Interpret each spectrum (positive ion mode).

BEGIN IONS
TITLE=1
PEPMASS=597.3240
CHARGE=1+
55.0548 5 C4H7+
79.0547 4 C6H7+
81.0699 4 C6H9+
83.0858 6 C6H11+
97.1011 22 C7H13+
97.8715 3
107.0858 9 C8H11+
109.1311 3
125.0959 22 C8H13O+
135.0802 3 C9H11O+
143.1072 4 C8H15O2+
175.1132 3
183.0993 10 C8H16NaO3+
188.8420 4
189.1120 16 C9H17O4+
193.0832 3 C9H14NaO3+
211.0941 34 C9H16NaO4+
227.1281 21 C12H19O4+
243.0523 3
249.1112 4 C14H17O4+
301.9175 3
387.2380 7 C20H35O7+
409.2195 36 C20H34NaO7+ (C9H16O4 lost)
437.2127 14
519.5348 3
597.3243 100 C29H50NaO11+ precursor
END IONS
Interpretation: Tentative composition C29H50NaO11+. It comes off at 4.7 min.

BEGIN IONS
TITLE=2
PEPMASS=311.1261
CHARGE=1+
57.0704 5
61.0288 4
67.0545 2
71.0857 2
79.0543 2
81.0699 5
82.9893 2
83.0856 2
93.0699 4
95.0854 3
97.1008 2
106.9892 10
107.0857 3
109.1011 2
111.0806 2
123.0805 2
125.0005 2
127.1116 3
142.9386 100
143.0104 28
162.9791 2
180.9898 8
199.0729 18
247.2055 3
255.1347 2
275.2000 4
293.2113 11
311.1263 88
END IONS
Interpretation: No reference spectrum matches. No confident formula. By mass alone: 81.0699 C6H9+, 57.0704 C4H9+. It comes off at 4.7 min.

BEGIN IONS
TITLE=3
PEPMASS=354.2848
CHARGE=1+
55.0548 1
57.0703 2
59.0496 18 C3H7O+
83.0858 1
87.0441 8 C4H7O2+
89.0596 2
101.0961 3
103.0753 100 C5H11O2+
105.0335 12 C7H5O+
107.0703 2
119.0703 5 C5H11O3+
149.0597 36
163.0757 2
163.1329 3
175.1328 2
193.0856 2
END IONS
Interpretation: Tentative composition C17H40NO6+. Confidence 0.64. It comes off at 4.8 min.
Structure candidates for C17H36O6 [M+NH4]+, most likely first: CCCCOCCOCCOCOCCOCCOCCCC: 0.34; something else: 0.66

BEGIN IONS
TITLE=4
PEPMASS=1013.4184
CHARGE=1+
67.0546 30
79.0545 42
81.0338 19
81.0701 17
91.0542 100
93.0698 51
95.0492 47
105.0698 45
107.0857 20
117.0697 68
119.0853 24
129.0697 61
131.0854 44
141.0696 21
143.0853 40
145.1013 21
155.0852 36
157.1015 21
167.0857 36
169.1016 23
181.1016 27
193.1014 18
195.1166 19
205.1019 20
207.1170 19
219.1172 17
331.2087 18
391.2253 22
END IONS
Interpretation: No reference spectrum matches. No confident formula. By mass alone: 169.1016 C13H13+, 157.1015 C12H13+, 155.0852 C12H11+, 145.1013 C11H13+, 143.0853 C11H11+, 141.0696 C11H9+, 131.0854 C10H11+, 129.0697 C10H9+, 119.0853 C9H11+, 117.0697 C9H9+, 107.0857 C8H11+, 105.0698 C8H9+, 95.0492 C6H7O+, 93.0698 C7H9+, 91.0542 C7H7+, 81.0701 C6H9+, 81.0338 C5H5O+, 79.0545 C6H7+, 67.0546 C5H7+. It comes off at 4.8 min.

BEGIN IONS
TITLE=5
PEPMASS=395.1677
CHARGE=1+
55.0547 12 C4H7+
57.0704 10 C4H9+
67.0548 13 C5H7+
81.0700 30 C6H9+
88.0314 10 C7H4+•
89.0598 23 C4H9O2+
91.0543 21 C7H7+
93.0699 42 C7H9+
95.0855 15 C7H11+
109.1012 12 C8H13+
112.0267 13
125.0597 43 C7H9O2+
131.0859 14 C10H11+
137.0599 90 C8H9O2+
147.8609 10
149.0600 34 C9H9O2+
155.0703 100 C8H11O3+
173.0811 29 C8H13O4+
197.0807 41 C10H13O4+ (C8H15NaO4 lost)
210.8289 12
215.0921 65 C10H15O5+ (C8H13NaO3 lost)
233.0787 19 C11H14NaO4+ (C7H14O4 lost)
278.0770 26 C12H15NaO6+•
335.1471 51 C16H24NaO6+ (C2H4O2 lost)
END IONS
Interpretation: Tentative composition C18H28NaO8+. Confidence 0.53. It comes off at 4.7 min.

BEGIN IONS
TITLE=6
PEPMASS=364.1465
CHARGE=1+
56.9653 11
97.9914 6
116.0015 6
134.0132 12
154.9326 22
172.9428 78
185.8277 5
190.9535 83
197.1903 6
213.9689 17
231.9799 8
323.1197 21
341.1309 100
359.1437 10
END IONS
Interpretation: Reads as metal adduct ion. Confidence 0.54. It comes off at 4.7 min.

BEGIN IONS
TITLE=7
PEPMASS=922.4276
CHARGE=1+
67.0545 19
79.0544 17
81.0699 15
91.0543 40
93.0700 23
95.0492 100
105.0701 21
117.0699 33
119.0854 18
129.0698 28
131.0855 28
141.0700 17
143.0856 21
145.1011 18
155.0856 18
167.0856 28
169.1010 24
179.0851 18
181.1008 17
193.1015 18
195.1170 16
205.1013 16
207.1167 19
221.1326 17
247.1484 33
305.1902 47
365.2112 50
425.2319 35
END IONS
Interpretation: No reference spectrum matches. No confident formula. By mass alone: 169.1010 C13H13+, 155.0856 C12H11+, 145.1011 C11H13+, 143.0856 C11H11+, 141.0700 C11H9+, 131.0855 C10H11+, 129.0698 C10H9+, 119.0854 C9H11+, 117.0699 C9H9+, 105.0701 C8H9+, 95.0492 C6H7O+, 93.0700 C7H9+, 91.0543 C7H7+, 81.0699 C6H9+, 79.0544 C6H7+, 67.0545 C5H7+. It comes off at 4.7 min.

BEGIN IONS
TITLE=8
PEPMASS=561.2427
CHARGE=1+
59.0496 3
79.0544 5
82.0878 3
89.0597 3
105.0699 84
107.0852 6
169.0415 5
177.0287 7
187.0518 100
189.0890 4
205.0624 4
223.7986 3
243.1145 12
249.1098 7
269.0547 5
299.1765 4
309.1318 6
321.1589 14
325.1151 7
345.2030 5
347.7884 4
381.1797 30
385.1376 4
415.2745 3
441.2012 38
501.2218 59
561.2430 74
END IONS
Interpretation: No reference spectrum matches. Candidate ion formulas, none certain: C24H43NaO11P+ (score 0.09, explains 96%). Losses from the precursor: C2H4O2 to 501.2218, C6H12O6 to 381.1797. By mass alone: 107.0852 C8H11+, 105.0699 C8H9+, 79.0544 C6H7+. It comes off at 4.8 min.

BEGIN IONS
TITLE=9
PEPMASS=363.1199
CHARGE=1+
79.0545 3 C6H7+
81.0701 5 C6H9+
93.0698 4 C7H9+
105.0335 52 C7H5O+
123.0418 4 C5H8NaO2+
163.0755 74 C10H11O2+
163.1114 4 C11H15O+
241.0843 4 C13H14NaO3+ (C7H6O2 lost)
363.1203 100 C20H20NaO5+ precursor
END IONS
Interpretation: Tentative composition C20H20NaO5+. This ion alone may not settle the call. Confidence 0.59. It comes off at 4.8 min.

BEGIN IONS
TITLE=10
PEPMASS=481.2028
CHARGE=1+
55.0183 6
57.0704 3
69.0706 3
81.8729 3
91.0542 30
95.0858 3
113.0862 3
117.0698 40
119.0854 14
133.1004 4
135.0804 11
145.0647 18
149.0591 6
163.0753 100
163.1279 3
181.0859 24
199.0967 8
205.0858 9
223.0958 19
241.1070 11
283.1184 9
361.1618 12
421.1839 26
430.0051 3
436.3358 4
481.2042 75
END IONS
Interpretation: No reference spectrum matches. Candidate ion formulas, none certain: C19H33N2O12+ (score 0.78, explains 83%). Top candidate: [M+H]+ of C19H32N2O12. If C19H33N2O12+: assigned ions: 361.1618 C15H25N2O8+, 283.1184 C14H19O6+, 241.1070 C12H17O5+, 223.0958 C12H15O4+, 205.0858 C12H13O3+, 199.0967 C10H15O4+, 181.0859 C10H13O3+, 163.0753 C10H11O2+, 149.0591 C9H9O2+, 145.0647 C10H9O+, 135.0804 C9H11O+, 133.1004 C10H13+, 119.0854 C9H11+, 117.0698 C9H9+, 91.0542 C7H7+, 55.0183 C3H3O+. It comes off at 4.8 min.

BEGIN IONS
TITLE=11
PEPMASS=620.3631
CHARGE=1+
55.0548 5 C4H7+
67.0546 7 C5H7+
69.0338 5 C4H5O+
79.0542 6 C6H7+
83.0856 13 C6H11+
97.1013 35 C7H13+
107.0852 8 C8H11+
125.0961 57 C8H13O+
133.0866 5 C6H13O3+
135.0805 5 C9H11O+
153.0908 18 C9H13O2+
155.0840 5
171.1017 11 C9H15O3+
189.1121 45 C9H17O4+
227.1278 100 C12H19O4+
245.1391 12 C12H21O5+
311.1267 6 C19H19O4+
312.1295 5 C11H22NO9+
353.2010 5
354.2009 10
372.2143 8
379.2121 6
397.2218 53 C21H33O7+
415.2336 51 C21H35O8+
510.3001 5
515.8135 5
567.3218 7
585.3229 7
END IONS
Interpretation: Tentative composition C30H54NO12+. It comes off at 4.7 min.

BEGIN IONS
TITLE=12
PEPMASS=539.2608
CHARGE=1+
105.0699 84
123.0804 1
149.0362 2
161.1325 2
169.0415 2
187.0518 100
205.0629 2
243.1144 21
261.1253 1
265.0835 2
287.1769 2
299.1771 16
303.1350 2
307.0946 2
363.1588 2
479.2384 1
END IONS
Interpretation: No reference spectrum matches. Candidate ion formulas, none certain: C24H44O11P+ (score 0.79, explains 94%). Top candidate: [M+H]+ of C24H43O11P. If C24H44O11P+: main product ions: 299.1771 C16H28O3P+, 243.1144 C12H20O3P+, 187.0518 C8H12O3P+, 105.0699 C8H9+. It comes off at 4.8 min.

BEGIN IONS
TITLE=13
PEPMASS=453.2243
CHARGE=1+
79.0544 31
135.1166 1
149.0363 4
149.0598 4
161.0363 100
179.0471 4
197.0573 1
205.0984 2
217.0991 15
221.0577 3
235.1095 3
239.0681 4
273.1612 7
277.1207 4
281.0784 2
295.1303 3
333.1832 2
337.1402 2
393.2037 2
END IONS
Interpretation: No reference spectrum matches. Candidate ion formulas, none certain: C20H38O9P+ (score 0.54, explains 100%); C25H34NaO6+ (score 0.19, explains 100%). Top candidate: [M+H]+ of C20H37O9P. If C20H38O9P+: fragment formulas: 273.1612 C14H26O3P+, 217.0991 C10H18O3P+, 161.0363 C6H10O3P+, 149.0598 C9H9O2+, 149.0363 C5H10O3P+, 79.0544 C6H7+. It comes off at 4.6 min.

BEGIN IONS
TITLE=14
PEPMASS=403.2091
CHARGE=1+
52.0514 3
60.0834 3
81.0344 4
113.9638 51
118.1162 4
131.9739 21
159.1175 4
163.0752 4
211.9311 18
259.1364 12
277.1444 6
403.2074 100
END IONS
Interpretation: Tentative composition C21H32NaO6+. A better scan would help confirm this. It comes off at 4.7 min.

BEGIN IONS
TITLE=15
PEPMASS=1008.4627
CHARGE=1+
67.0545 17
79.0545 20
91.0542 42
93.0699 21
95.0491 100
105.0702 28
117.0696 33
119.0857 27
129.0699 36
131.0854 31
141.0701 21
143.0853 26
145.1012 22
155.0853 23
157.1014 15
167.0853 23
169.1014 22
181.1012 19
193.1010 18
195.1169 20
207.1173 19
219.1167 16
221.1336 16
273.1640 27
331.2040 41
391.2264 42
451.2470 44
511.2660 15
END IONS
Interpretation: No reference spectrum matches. No confident formula. By mass alone: 169.1014 C13H13+, 157.1014 C12H13+, 155.0853 C12H11+, 145.1012 C11H13+, 143.0853 C11H11+, 141.0701 C11H9+, 131.0854 C10H11+, 129.0699 C10H9+, 119.0857 C9H11+, 117.0696 C9H9+, 105.0702 C8H9+, 95.0491 C6H7O+, 93.0699 C7H9+, 91.0542 C7H7+, 79.0545 C6H7+, 67.0545 C5H7+. It comes off at 4.8 min.

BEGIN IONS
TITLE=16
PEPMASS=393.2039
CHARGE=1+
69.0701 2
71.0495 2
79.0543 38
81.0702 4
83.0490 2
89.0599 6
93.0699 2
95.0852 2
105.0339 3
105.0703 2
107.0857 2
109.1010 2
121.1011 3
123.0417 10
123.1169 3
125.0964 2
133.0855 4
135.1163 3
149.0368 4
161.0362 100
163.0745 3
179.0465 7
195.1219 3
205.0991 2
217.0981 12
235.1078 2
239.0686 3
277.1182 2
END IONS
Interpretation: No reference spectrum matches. No confident formula. By mass alone: 89.0599 C4H9O2+, 79.0543 C6H7+. It comes off at 4.6 min.

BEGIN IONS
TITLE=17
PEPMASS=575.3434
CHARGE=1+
55.0547 18 C4H7+
67.0547 9 C5H7+
69.0338 4
69.0702 4 C5H9+
79.0545 9 C6H7+
81.0701 10 C6H9+
83.0856 14 C6H11+
85.0649 2
93.0700 4 C7H9+
97.1012 71 C7H13+
107.0856 23 C8H11+
109.1016 2
125.0961 100 C8H13O+
135.0801 10 C9H11O+
143.1068 12 C8H15O2+
153.0911 16 C9H13O2+
171.1016 16 C9H15O3+
189.1121 84 C9H17O4+
199.1326 2
227.1279 75 C12H19O4+
245.1385 17 C12H21O5+
277.1800 4
369.2274 32 C20H33O6+
387.2377 41 C20H35O7+ (C9H16O4 lost)
397.2216 8 C21H33O7+ (C8H18O4 lost)
415.2334 22 C21H35O8+ (C8H16O3 lost)
539.3218 8 C29H47O9+ (2 H2O lost)
557.3340 6 C29H49O10+ (H2O lost)
END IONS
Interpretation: Tentative composition C29H51O11+. It comes off at 4.6 min.

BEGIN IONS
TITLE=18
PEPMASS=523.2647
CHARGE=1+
55.0184 4 C3H3O+
57.0704 4 C4H9+
101.0231 3
105.0335 2
134.9838 2
145.0049 7 C5H6O3P+
149.0597 2
152.9948 13 C3H6O5P+
162.9790 11 C4H4O5P+
180.9896 57 C4H6O6P+
188.9945 3
191.0101 6 C6H8O5P+
198.9999 3
207.0052 5 C6H8O6P+
216.9893 7 C7H6O6P+
219.0054 14 C7H8O6P+
235.0003 48 C7H8O7P+
237.0525 9 C8H14O6P+
244.9846 17 C8H6O7P+
262.9952 100 C8H8O8P+
275.0678 2
291.0629 2
293.1151 2
319.0577 18
337.0686 2
375.1210 8
393.1309 5 C16H26O9P+ (C8H18O lost)
449.1931 6 C20H34O9P+ (C4H10O lost)
END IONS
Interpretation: Tentative composition C24H44O10P+. Confidence 0.57. It comes off at 4.9 min.
Structure candidates for C24H43O10P [M+H]+, most likely first: CCCCOC(=O)CC(C(=O)OCCCC)P(=O)(O)C(CC(=O)OCCCC)C(=O)OCCCC (in silico): 0.22; something else: 0.78

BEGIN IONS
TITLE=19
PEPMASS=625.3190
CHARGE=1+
55.0547 6 C4H7+
67.0548 5 C5H7+
69.0704 5 C5H9+
83.0856 12 C6H11+
97.1012 26 C7H13+
107.0855 14 C8H11+
125.0961 31 C8H13O+
142.9387 37
189.1122 20 C9H17O4+
211.0939 69 C9H16NaO4+
227.1281 36 C12H19O4+
311.1264 100
314.9254 6
337.2344 66 C18H34NaO4+
437.2149 62 C21H34NaO8+ (C9H16O4 lost)
625.3209 70 C30H50NaO12+ precursor
END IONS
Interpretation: Tentative composition C30H50NaO12+. It comes off at 4.7 min.

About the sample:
Organism or sample type: Homo sapiens
MS platform: Q Exactive
Study design: Swab samples from skin, nasal cavity, saliva and stool of a single patient with a Staphylococcus aureus device infection were profiled by untargeted metabolomics during bacteriophage therapy added to antibiotics. The design follows the patient over time to see whether metabolite profiles change during therapy.
Treatment: bacteriophage therapy with antibiotics
Extract: ethanol-water (1:1)
Method: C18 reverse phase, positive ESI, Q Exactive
Clinical group: Staphylococcus aureus device infection
Material: nasal cavity swab
Time: day 13
Study: Bacteriophage
Repository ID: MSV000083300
